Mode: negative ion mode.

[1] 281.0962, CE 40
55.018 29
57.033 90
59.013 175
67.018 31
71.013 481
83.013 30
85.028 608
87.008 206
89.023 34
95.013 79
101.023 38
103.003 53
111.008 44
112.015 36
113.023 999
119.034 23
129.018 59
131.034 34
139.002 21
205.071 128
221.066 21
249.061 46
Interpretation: No annotation. The spectrum may be mixed. It comes off at 1.5 min.

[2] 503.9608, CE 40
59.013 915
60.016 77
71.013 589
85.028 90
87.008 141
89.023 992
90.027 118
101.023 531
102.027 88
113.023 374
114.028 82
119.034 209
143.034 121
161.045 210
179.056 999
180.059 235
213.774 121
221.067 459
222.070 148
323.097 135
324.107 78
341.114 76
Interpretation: No annotation. The spectrum may be mixed. It comes off at 1.5 min.

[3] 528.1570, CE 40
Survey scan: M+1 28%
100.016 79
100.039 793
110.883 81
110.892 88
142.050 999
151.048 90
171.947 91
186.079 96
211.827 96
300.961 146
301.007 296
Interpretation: Tentative formulas, best first: C27H25F3N3O3S- (score 0.57, explains 76%). The first would be C27H26F3N3O3S as [M-H]-. Under C27H25F3N3O3S-: assigned ions: 151.048 C5H6F3N2-, 100.039 C4H6NO2-. It comes off at 1.5 min.

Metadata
Species: Triticum aestivum
Acquired on: Thermo Q Exactive HF-X Orbitrap
This injection: strain: Zhengmai 7698; material: grain; extract: 80% methanol; method: negative polarity, C18; chromatography: Reversed phase; Thermo Hypersil GOLD C18 (100 x 2.1mm, 1.9um); cultivar: ZM7698
Data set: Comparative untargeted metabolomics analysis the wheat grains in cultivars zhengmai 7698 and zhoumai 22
